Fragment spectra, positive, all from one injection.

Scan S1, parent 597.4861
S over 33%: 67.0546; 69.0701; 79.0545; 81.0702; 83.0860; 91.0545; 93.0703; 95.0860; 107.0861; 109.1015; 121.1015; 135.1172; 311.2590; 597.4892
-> Tentative composition C39H65O4+. tR 1170 s. CE 27.5.
Annotated peaks: m/z 597.4892 precursor; m/z 311.2590 C19H35O3+; m/z 135.1172 C10H15+; m/z 121.1015 C9H13+; m/z 109.1015 C8H13+; m/z 107.0861 C8H11+; m/z 95.0860 C7H11+; m/z 93.0703 C7H9+; m/z 91.0545 C7H7+; m/z 83.0860 C6H11+; m/z 81.0702 C6H9+; m/z 79.0545 C6H7+; m/z 69.0701 C5H9+; m/z 67.0546 C5H7+

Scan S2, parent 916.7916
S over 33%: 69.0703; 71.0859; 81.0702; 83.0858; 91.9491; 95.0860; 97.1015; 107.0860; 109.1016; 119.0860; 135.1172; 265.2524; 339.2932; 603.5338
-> Tentative composition C57H106NO7+. This scan alone may not settle the call. The spectrum may be mixed. tR 1170 s. CE 27.5.
Annotated peaks: m/z 603.5338 C39H71O4+; m/z 339.2932 C24H37N+•; m/z 265.2524 C18H33O+; m/z 135.1172 C10H15+; m/z 119.0860 C9H11+; m/z 109.1016 C8H13+; m/z 107.0860 C8H11+; m/z 97.1015 C7H13+; m/z 95.0860 C7H11+; m/z 83.0858 C6H11+; m/z 81.0702 C6H9+; m/z 71.0859 C5H11+; m/z 69.0703 C5H9+

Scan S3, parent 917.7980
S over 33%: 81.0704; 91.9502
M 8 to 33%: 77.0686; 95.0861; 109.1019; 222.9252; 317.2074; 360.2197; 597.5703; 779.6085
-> Tentative composition C57H106NO7+. What was isolated is the M+1 isotope of that ion. tR 1170 s. CE 27.5.

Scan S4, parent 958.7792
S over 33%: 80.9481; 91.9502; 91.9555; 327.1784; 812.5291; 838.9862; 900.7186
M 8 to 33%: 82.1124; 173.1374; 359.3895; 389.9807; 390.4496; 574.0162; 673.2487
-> Tentative composition C62H104NO6+. This scan alone may not settle the call. Much of the strong signal is not assigned to this ion. tR 1171 s. CE 27.5.

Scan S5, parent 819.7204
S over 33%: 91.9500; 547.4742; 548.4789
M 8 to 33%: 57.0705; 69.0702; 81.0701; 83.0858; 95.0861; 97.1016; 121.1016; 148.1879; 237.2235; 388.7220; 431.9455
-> Fragments with one fitting formula: 121.1016 C9H13+, 97.1016 C7H13+, 95.0861 C7H11+, 83.0858 C6H11+, 81.0701 C6H9+, 69.0702 C5H9+, 57.0705 C4H9+. tR 1171 s. CE 27.5.

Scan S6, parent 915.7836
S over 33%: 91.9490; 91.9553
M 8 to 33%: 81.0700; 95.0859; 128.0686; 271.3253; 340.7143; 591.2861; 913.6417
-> Fragments with one fitting formula: 95.0859 C7H11+, 81.0700 C6H9+. The spectrum may be mixed. tR 1171 s. CE 27.5.

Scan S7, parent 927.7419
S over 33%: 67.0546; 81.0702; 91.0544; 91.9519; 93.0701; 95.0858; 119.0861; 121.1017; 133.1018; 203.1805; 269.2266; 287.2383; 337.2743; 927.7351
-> Fragments with one fitting formula: 133.1018 C10H13+, 121.1017 C9H13+, 119.0861 C9H11+, 95.0858 C7H11+, 93.0701 C7H9+, 91.0544 C7H7+, 81.0702 C6H9+, 67.0546 C5H7+. Commonly read as 91.0544 (benzyl or tropylium), though other structures fit. tR 1172 s. CE 27.5.

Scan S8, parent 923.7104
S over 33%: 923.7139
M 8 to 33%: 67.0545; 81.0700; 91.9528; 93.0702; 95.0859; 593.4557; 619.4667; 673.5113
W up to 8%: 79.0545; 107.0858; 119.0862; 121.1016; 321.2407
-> Ion C59H96NaO6+, likely [M+Na]+ of C59H96O6; structure open. This scan alone may not settle the call. tR 1172 s. CE 27.5.
Annotated peaks: m/z 923.7139 precursor; m/z 321.2407 C18H34NaO3+; m/z 121.1016 C9H13+; m/z 119.0862 C9H11+; m/z 107.0858 C8H11+; m/z 95.0859 C7H11+; m/z 93.0702 C7H9+; m/z 81.0700 C6H9+; m/z 79.0545 C6H7+; m/z 67.0545 C5H7+

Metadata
Species: Mus musculus
MS platform: Thermo Q Exactive Orbitrap
Sample: material: blood plasma; treatment: vehicle; medium: high-fat diet; diet: HFD
Dataset: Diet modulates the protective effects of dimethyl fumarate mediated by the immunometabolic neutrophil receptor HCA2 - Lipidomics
